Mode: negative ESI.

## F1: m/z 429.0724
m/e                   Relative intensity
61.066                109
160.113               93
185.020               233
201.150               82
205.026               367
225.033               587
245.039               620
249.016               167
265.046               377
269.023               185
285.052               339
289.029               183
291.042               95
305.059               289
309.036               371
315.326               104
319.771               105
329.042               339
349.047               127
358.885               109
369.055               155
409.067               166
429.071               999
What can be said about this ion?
Mass differences fit HF to 409.067. Small ions: 61.066 C3H9O-. No confident formula. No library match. Elutes at 80 s. Collision energy 35.

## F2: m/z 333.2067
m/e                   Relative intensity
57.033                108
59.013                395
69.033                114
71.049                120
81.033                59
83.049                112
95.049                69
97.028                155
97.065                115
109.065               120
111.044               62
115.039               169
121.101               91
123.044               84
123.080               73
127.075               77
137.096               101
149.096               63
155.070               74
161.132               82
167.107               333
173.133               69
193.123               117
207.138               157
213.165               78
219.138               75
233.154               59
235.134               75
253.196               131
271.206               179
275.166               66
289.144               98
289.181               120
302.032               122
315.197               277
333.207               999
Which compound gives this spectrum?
C20H29O4-; most likely C20H30O4 as [M-H]-. No structure assigned. Elutes at 88 s. Collision energy 35.

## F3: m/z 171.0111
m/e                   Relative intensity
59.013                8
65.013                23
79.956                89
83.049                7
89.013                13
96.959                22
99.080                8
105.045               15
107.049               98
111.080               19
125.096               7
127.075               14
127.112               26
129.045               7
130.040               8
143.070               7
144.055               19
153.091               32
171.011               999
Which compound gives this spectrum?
Composition C7H7O3S-; not identified further. A better scan would help confirm this. The spectrum may be mixed. Elutes at 131 s. Collision energy 35.

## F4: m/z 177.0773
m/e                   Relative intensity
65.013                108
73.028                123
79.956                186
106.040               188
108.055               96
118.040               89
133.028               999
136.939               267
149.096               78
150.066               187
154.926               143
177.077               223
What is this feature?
Best ion formula, uncertain: C7H13O5-. This ion alone may not settle the call. Much of the strong signal is not assigned to this ion. Elutes at 167 s. Collision energy 35.

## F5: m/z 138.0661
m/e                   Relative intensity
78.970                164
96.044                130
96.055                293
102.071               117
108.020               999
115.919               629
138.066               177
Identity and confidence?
Mass differences fit C2H2O to 96.055. Small ions: 108.020 C4H2N3O-. No confident formula. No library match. Elutes at 189 s. Collision energy 35.

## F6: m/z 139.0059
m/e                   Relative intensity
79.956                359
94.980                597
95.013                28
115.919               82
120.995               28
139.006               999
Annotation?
Likely inorganic or metal-containing ion. Elutes at 273 s. Collision energy 35.

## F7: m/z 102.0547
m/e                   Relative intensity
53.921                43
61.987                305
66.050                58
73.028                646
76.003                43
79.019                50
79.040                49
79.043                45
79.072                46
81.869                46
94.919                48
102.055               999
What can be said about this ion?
No confident formula. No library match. Elutes at 403 s. Collision energy 35.

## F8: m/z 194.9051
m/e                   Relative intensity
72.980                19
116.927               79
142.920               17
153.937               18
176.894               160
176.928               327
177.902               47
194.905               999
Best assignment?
Likely inorganic or metal-containing ion. Elutes at 414 s. Collision energy 35.

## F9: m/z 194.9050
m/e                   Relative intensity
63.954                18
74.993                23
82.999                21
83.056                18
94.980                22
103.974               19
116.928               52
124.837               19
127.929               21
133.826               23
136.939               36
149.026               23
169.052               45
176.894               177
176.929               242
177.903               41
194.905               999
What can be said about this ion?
Likely inorganic or metal-containing ion. Elutes at 501 s. Collision energy 35.

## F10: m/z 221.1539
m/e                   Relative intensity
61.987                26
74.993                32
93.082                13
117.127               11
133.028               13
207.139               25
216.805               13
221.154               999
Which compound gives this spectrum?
Best ion formula, uncertain: C14H21O2-. Possibly formed in the source. Elutes at 504 s. Collision energy 35.

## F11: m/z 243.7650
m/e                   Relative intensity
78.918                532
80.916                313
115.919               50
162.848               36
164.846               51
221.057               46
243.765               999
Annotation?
Likely inorganic or metal-containing ion. Elutes at 532 s. Collision energy 35.

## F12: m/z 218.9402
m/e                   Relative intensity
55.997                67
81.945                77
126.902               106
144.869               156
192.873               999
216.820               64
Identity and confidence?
Likely inorganic or metal-containing ion. Elutes at 671 s. Collision energy 35.

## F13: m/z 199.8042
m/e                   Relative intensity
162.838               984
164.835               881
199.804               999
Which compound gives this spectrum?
Likely inorganic or metal-containing ion. Elutes at 677 s. Collision energy 35.

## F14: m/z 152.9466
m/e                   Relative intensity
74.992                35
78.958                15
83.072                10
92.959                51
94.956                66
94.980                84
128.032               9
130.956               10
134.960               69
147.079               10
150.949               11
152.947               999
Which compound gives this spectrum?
Likely inorganic or metal-containing ion. Elutes at 678 s. Collision energy 35.

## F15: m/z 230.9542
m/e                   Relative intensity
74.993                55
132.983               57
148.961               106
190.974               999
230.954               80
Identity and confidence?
Likely inorganic or metal-containing ion. Elutes at 781 s. Collision energy 35.

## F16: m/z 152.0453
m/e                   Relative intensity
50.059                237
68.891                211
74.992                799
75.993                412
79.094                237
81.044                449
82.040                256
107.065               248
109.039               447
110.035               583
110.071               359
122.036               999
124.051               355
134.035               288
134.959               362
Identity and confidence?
Mass differences fit CO to 124.051, CH2O to 122.036, C2H2O to 110.035, HNCO to 109.039. Small ions: 122.036 C5H4N3O-. No confident formula. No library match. Elutes at 852 s. Collision energy 35.

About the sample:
MS platform: Q Exactive
Run details: latitude and longitude as deposited: 48.15 N, 123.01 W; treatment: 13C7,15N-labelled homarine; material: marine particulate matter on filter; setting: Puget Sound seawater, 8 m depth, summer; dose: 90 nM; time: 12 hours; method: HILIC negative mode DDA
Project: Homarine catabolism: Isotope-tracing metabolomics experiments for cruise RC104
